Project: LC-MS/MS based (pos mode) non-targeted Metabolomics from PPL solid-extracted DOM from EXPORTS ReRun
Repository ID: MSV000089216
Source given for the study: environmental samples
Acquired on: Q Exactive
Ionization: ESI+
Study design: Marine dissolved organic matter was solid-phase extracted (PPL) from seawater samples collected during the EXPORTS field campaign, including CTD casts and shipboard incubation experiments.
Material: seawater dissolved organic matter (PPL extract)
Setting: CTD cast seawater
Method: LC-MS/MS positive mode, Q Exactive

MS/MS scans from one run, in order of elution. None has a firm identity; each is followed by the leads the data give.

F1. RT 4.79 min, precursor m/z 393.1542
74.097:100 83.050:30[C5H7O+] 107.086:30[C8H11+] 121.065:25[C8H9O+] 123.081:25[C8H11O+] 135.081:29[C9H11O+] 145.101:26[C11H13+] 157.102:26[C12H13+] 161.096:29[C11H13O+] 171.080:26[C12H11O+] 173.096:29[C12H13O+] 177.091:26[C11H13O2+] 183.117:31[C14H15+] 199.112:27[C14H15O+ (loss of C6H10O7)] 213.127:28[C15H17O+ (loss of C5H8O7)] 227.106:41 241.122:47[C16H17O2+ (loss of C4H8O6)] 255.138:31 269.117:35[C17H17O3+ (loss of C3H8O5)] 283.133:46[C18H19O3+ (loss of C2H6O5)] 287.128:27[C17H19O4+ (loss of C3H6O4)] 301.144:37[C18H21O4+ (loss of C2H4O4)] 311.127:41 329.138:40 347.150:34[C19H23O6+ (loss of CH2O2)] 357.132:27 375.142:34 393.156:80[C20H25O8+ precursor]
Identity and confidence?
Likely formula C20H24O8 ([M+H]+, ion C20H25O8+). (p = 0.79)

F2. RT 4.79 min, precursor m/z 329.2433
57.071:11[C4H9+] 74.097:100[C4H12N+] 98.985:10 100.076:27[C5H10NO+] 105.070:12[C8H9+] 107.086:11[C8H11+] 114.092:80[C6H12NO+] 119.086:13[C9H11+] 143.086:10[C11H11+ (loss of C6H22N2O4)] 157.102:12[C12H13+ (loss of C5H20N2O4)] 169.101:14 181.101:15 183.117:12[C14H15+ (loss of C3H18N2O4)] 195.117:16 209.133:17 213.127:13 218.108:25 227.106:12 227.143:15 237.128:12 241.122:21 255.138:16 256.154:14[C13H22NO4+ (loss of C4H11N)] 265.122:16 269.118:12 283.133:25 283.169:15 311.164:12
What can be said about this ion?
Tentative composition C17H33N2O4+. A better scan would help confirm this. (p = 0.69)

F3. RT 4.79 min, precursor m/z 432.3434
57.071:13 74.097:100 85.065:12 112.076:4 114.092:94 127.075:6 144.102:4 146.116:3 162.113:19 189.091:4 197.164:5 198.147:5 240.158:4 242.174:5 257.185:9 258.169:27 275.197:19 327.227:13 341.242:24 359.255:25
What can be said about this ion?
Small ions: 162.113 C7H16NO3+, 127.075 C7H11O2+, 114.092 C6H12NO+, 85.065 C5H9O+, 74.097 C4H12N+, 57.071 C4H9+. Formula candidates: C22H46N3O5+ (score 0.24, explains 64%).

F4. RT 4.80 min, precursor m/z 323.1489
59.050:100[C3H7O+] 74.097:12 103.076:13[C5H11O2+] 107.086:10[C8H11+] 119.086:12[C9H11+] 131.070:27[C6H11O3+ (loss of C11H12O3)] 145.101:13[C11H13+ (loss of C6H10O6)] 147.081:12[C10H11O+ (loss of C7H12O5)] 147.117:11[C11H15+ (loss of C6H8O6)] 157.101:14[C12H13+ (loss of C5H10O6)] 171.117:15[C13H15+ (loss of C4H8O6)] 173.096:14[C12H13O+ (loss of C5H10O5)] 175.076:10[C11H11O2+ (loss of C6H12O4)] 175.112:13[C12H15O+ (loss of C5H8O5)] 177.091:10 187.112:13[C13H15O+ (loss of C4H8O5)] 189.091:11 189.127:10[C13H17O+ (loss of C4H6O5)] 199.111:12 203.106:11 213.127:11[C15H17O+ (loss of C2H6O5)] 217.122:15[C14H17O2+ (loss of C3H6O4)] 231.101:13 231.138:18[C15H19O2+ (loss of C2H4O4)] 241.122:14 259.133:20[C16H19O3+ (loss of CH2O2 + H2O)] 277.144:12[C16H21O4+ (loss of CH2O2)] 305.139:14[C17H21O5+ (loss of H2O)]
What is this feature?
Likely formula C17H22O6 ([M+H]+, ion C17H23O6+). (p = 0.89)

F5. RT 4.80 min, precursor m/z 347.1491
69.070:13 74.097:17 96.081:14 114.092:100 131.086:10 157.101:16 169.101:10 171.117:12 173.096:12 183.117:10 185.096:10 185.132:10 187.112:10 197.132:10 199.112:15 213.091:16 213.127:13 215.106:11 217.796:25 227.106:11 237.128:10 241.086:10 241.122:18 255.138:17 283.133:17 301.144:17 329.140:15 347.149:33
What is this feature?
Likely formula C19H22O6 ([M+H]+, ion C19H23O6+).

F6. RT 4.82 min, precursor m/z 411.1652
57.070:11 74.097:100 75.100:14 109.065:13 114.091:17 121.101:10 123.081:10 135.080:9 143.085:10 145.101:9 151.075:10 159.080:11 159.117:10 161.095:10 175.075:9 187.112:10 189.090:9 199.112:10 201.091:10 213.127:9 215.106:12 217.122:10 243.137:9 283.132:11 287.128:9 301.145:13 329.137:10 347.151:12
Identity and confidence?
Ion formula C20H27O9+; adduct and structure open. A better scan would help confirm this.

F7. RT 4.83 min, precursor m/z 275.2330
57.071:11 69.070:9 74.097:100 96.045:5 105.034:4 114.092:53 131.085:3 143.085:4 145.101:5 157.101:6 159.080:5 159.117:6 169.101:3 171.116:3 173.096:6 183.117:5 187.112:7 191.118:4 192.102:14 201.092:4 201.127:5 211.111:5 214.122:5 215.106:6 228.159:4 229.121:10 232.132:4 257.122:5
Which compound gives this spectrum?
Small ions: 114.092 C6H12NO+, 74.097 C4H12N+, 69.070 C5H9+, 57.071 C4H9+. Formula candidates: C14H31N2O3+ (score 0.38, explains 41%).

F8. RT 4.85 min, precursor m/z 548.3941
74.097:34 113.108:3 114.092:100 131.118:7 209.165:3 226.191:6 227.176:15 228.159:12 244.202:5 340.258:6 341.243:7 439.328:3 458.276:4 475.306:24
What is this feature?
Small ions: 131.118 C6H15N2O+, 114.092 C6H12NO+, 74.097 C4H12N+.

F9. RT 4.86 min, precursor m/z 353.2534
57.034:4[C3H5O+] 59.050:100[C3H7O+] 69.071:4[C5H9+] 74.097:7 95.050:16[C6H7O+] 96.081:18 103.076:11[C5H11O2+] 114.092:15 117.091:9[C6H13O2+] 146.118:5 149.060:3 191.107:4 208.133:21 222.112:8 229.122:3 243.139:3 289.143:4
What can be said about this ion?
Likely formula C17H36O7 ([M+H]+, ion C17H37O7+). (p = 0.85)

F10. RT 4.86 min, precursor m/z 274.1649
59.050:14[C3H7O+] 69.071:47[C5H9+] 79.055:8[C6H7+ (loss of C7H17NO5)] 86.061:20[C4H8NO+ (loss of C9H16O4)] 87.081:4 96.081:97[C6H10N+ (loss of C7H14O5)] 97.065:32[C6H9O+ (loss of C7H15NO4)] 98.060:8[C5H8NO+ (loss of C8H16O4)] 101.060:82[C5H9O2+ (loss of C8H15NO3)] 105.034:9[C7H5O+ (loss of C6H19NO4)] 114.055:83[C5H8NO2+ (loss of C8H16O3)] 114.092:91[C6H12NO+ (loss of C7H12O4)] 126.055:22[C6H8NO2+ (loss of C7H16O3)] 129.055:62[C6H9O3+ (loss of C7H15NO2)] 129.091:46[C7H13O2+ (loss of C6H11NO3)] 146.118:22[C7H16NO2+ (loss of C6H8O3)] 162.091:4[C10H12NO+ (loss of C3H12O4)] 168.102:4 182.118:47[C10H16NO2+ (loss of C3H8O3)] 192.102:19[C11H14NO2+ (loss of C2H10O3)] 210.112:100[C11H16NO3+ (loss of C2H8O2)] 214.144:27[C11H20NO3+ (loss of C2H4O2)] 228.123:40[C11H18NO4+ (loss of C2H6O)] 242.139:41[C12H20NO4+ (loss of CH4O)] 274.162:3
What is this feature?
Tentatively 6-[(6-methoxy-6-oxohexyl)amino]-6-oxohexanoic acid, COC(=O)CCCCCNC(=O)CCCCC(=O)O or a related isomer (C13H23NO5, [M+H]+). Class: Fatty Acyls. (p = 0.52).
Candidates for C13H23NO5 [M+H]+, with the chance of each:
COC(=O)CCCCCNC(=O)CCCC(=O)OC (in silico) (0.11)
6-[(6-methoxy-6-oxohexyl)amino]-6-oxohexanoic acid, COC(=O)CCCCCNC(=O)CCCCC(=O)O (0.04)
something else (0.85)

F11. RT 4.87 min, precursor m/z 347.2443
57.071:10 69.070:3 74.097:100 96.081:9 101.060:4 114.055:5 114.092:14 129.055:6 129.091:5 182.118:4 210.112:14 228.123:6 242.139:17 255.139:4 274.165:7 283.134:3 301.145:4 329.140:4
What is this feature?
Small ions: 129.091 C7H13O2+, 129.055 C6H9O3+, 114.092 C6H12NO+, 96.081 C6H10N+, 74.097 C4H12N+. Formula candidates: C19H31N4O2+ (score 0.19, explains 57%).

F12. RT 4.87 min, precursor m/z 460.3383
57.071:5[C4H9+] 74.097:51[C4H12N+] 83.050:6[C5H7O+] 96.081:3 114.092:100[C6H12NO+] 132.102:8[C6H14NO2+] 196.133:15[C11H18NO2+] 218.062:8 224.128:46[C12H18NO3+] 228.159:6[C12H22NO3+] 242.175:5[C13H24NO3+] 309.217:10 337.210:6 355.223:47
Best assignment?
Likely formula C23H42N2O6 ([M+NH4]+, ion C23H46N3O6+). A better scan would help confirm this. (p = 0.79)

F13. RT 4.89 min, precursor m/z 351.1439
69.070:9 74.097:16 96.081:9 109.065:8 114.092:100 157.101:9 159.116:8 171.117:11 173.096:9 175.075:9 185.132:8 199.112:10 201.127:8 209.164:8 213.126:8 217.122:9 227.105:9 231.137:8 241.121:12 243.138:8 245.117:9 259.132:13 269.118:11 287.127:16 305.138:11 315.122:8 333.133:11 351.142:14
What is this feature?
Ion formula C18H23O7+; adduct and structure open. A better scan would help confirm this. Some main peaks are unassigned, so the spectrum may be mixed.

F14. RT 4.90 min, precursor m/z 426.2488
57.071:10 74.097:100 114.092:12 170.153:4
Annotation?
Small ions: 114.092 C6H12NO+, 74.097 C4H12N+, 57.071 C4H9+.

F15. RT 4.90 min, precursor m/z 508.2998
57.070:5[C4H9+] 74.097:66[C4H12N+] 303.330:5 394.268:100[C19H37N3NaO4+ (loss of C5H6O3)] 508.299:89[C24H43N3NaO7+ precursor]
What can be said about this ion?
Tentative composition C24H43N3NaO7+. This ion alone may not settle the call. (p = 0.72)
